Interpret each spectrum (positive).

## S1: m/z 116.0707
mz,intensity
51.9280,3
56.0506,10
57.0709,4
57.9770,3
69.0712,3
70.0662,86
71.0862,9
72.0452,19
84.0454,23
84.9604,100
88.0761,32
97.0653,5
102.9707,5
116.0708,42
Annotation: Ion C5H10NO2+, likely [M+H]+ of C5H9NO2; structure open. Estimated probability 0.91. It comes off at 13.7 min. Collision energy 30.
Fragment ions: 56.0506: C3H6N+ (C2H4O2 lost) | 57.0709: C4H9+ (CHNO2 lost) | 70.0662: C4H8N+ (CH2O2 lost) | 72.0452: C3H6NO+ (C2H4O lost) | 84.0454: C4H6NO+ (CH4O lost) | 88.0761: C4H10NO+ (CO lost) | 116.0708: precursor

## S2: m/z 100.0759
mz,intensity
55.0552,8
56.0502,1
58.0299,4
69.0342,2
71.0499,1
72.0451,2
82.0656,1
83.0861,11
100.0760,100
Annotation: Tentative composition C5H10NO+. Estimated probability 0.85. It comes off at 13.8 min. Collision energy 30.
Fragment ions: 55.0552: C4H7+ (CH3NO lost) | 56.0502: C3H6N+ (C2H4O lost) | 58.0299: C2H4NO+ (C3H6 lost) | 69.0342: C4H5O+ (CH5N lost) | 71.0499: C4H7O+ (CH3N lost) | 72.0451: C3H6NO+ (C2H4 lost) | 82.0656: C5H8N+ (H2O lost) | 100.0760: precursor

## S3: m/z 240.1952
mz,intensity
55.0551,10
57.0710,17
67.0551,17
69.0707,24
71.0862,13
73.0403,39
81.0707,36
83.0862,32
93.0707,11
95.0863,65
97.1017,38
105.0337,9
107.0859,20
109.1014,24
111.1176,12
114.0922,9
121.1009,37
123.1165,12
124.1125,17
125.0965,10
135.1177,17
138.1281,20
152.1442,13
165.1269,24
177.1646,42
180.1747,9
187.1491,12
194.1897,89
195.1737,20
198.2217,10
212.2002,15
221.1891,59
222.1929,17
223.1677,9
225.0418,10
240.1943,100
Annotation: By mass alone: 152.1442 C10H18N+, 138.1281 C9H16N+, 135.1177 C10H15+, 125.0965 C8H13O+, 124.1125 C8H14N+, 114.0922 C6H12NO+, 111.1176 C8H15+, 109.1014 C8H13+, 107.0859 C8H11+, 97.1017 C7H13+, 95.0863 C7H11+, 93.0707 C7H9+, 83.0862 C6H11+, 81.0707 C6H9+, 71.0862 C5H11+, 69.0707 C5H9+. It comes off at 13.8 min. Collision energy 30.

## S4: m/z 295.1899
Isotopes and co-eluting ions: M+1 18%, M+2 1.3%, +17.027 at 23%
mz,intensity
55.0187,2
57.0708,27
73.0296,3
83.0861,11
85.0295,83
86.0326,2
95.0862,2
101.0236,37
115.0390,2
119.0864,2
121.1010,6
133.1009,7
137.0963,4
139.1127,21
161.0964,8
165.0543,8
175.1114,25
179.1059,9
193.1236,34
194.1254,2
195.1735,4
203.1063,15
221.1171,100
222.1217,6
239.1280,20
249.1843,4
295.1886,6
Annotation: Ion C17H27O4+, likely [M+H]+ of C17H26O4; structure open. Estimated probability 0.88. It comes off at 13.8 min. Collision energy 30.
Fragment ions: 57.0708: C4H9+ | 83.0861: C6H11+ | 85.0295: C4H5O2+ | 101.0236: C4H5O3+ (C13H22O lost) | 121.1010: C9H13+ (C8H14O4 lost) | 133.1009: C10H13+ (C7H14O4 lost) | 137.0963: C9H13O+ (C8H14O3 lost) | 139.1127: C9H15O+ (C8H12O3 lost) | 161.0964: C11H13O+ (C6H14O3 lost) | 165.0543: C9H9O3+ (C8H18O lost) | 193.1236: C12H17O2+ (C5H10O2 lost) | 239.1280: C13H19O4+ (C4H8 lost) | 295.1886: precursor

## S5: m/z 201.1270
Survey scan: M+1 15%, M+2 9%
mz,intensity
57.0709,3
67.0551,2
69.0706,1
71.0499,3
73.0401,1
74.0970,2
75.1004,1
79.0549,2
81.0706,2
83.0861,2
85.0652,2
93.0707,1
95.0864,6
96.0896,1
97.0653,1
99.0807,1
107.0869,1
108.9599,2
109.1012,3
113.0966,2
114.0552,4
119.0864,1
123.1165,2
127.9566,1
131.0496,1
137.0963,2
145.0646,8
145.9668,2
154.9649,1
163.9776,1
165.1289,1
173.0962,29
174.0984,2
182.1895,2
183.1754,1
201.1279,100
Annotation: Tentative composition C14H17O+. Estimated probability 0.87. It comes off at 13.8 min. Collision energy 30.
Fragment ions: 57.0709: C4H9+ (C10H8O lost) | 67.0551: C5H7+ (C9H10O lost) | 69.0706: C5H9+ (C9H8O lost) | 71.0499: C4H7O+ (C10H10 lost) | 79.0549: C6H7+ (C8H10O lost) | 81.0706: C6H9+ (C8H8O lost) | 83.0861: C6H11+ (C8H6O lost) | 85.0652: C5H9O+ (C9H8 lost) | 95.0864: C7H11+ (C7H6O lost) | 99.0807: C6H11O+ (C8H6 lost) | 109.1012: C8H13+ (C6H4O lost) | 113.0966: C7H13O+ (C7H4 lost) | 119.0864: C9H11+ (C5H6O lost) | 137.0963: C9H13O+ (C5H4 lost) | 145.0646: C10H9O+ (C4H8 lost) | 173.0962: C12H13O+ (C2H4 lost) | 201.1279: precursor

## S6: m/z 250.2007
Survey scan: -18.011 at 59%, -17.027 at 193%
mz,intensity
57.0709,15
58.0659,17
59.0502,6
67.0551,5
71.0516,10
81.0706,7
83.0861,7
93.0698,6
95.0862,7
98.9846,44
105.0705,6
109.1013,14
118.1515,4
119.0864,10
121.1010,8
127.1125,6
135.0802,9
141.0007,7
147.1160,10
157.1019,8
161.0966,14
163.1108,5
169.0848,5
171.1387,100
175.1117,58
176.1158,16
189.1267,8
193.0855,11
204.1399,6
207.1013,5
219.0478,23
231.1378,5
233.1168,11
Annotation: Tentative composition C12H28NO4+. It comes off at 13.9 min. Collision energy 30.

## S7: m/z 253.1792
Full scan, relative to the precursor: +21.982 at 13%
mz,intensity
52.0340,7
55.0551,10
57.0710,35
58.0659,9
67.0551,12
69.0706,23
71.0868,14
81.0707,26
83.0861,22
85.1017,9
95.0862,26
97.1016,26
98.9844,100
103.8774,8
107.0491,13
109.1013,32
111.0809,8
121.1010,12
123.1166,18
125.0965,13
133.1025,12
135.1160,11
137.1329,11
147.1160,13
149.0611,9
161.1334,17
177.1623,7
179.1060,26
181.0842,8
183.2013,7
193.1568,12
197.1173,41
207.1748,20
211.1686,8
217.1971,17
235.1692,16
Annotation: Ion C15H25O3+, likely [M+H]+ of C15H24O3; structure open. A better scan would help confirm this. Estimated probability 0.73. It comes off at 14.0 min. Collision energy 30.
Fragment ions: 55.0551: C4H7+ (C11H18O3 lost) | 57.0710: C4H9+ (C11H16O3 lost) | 67.0551: C5H7+ (C10H18O3 lost) | 69.0706: C5H9+ (C10H16O3 lost) | 71.0868: C5H11+ (C10H14O3 lost) | 81.0707: C6H9+ (C9H16O3 lost) | 83.0861: C6H11+ (C9H14O3 lost) | 85.1017: C6H13+ (C9H12O3 lost) | 95.0862: C7H11+ (C8H14O3 lost) | 97.1016: C7H13+ (C8H12O3 lost) | 107.0491: C7H7O+ (C8H18O2 lost) | 109.1013: C8H13+ (C7H12O3 lost) | 111.0809: C7H11O+ (C8H14O2 lost) | 121.1010: C9H13+ (C6H12O3 lost) | 123.1166: C9H15+ (C6H10O3 lost) | 125.0965: C8H13O+ (C7H12O2 lost) | 133.1025: C10H13+ (C5H12O3 lost) | 137.1329: C10H17+ (C5H8O3 lost) | 161.1334: C12H17+ (C3H8O3 lost) | 197.1173: C11H17O3+ (C4H8 lost) | 207.1748: C14H23O+ (CH2O2 lost)

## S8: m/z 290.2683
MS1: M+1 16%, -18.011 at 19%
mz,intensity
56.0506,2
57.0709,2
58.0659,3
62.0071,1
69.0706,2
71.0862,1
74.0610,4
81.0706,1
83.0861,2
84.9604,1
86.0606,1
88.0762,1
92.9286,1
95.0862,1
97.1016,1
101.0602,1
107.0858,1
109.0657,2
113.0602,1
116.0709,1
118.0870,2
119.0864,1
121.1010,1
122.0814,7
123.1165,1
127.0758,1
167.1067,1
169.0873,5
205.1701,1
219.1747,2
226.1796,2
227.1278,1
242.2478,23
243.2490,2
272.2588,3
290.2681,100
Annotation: Neutral losses: H2O to 272.2588. By mass alone: 122.0814 C4H12NO3+, 118.0870 C5H12NO2+, 86.0606 C4H8NO+, 83.0861 C6H11+, 71.0862 C5H11+, 69.0706 C5H9+, 58.0659 C3H8N+. It comes off at 14.0 min. Collision energy 30.

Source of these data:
Sample origin: Homo sapiens
Mass spectrometer: Agilent 6545 QTOF
This injection: genotype: KDM2B knockdown (shKDM2B); material: breast cancer cells; extract: 80% methanol; strain: MDA-MB-231; chromatography: Reversed phase; Agilent InfityLab Poroshell 120 SB-C18 (100 x 2.1mm, 2.7um)
Data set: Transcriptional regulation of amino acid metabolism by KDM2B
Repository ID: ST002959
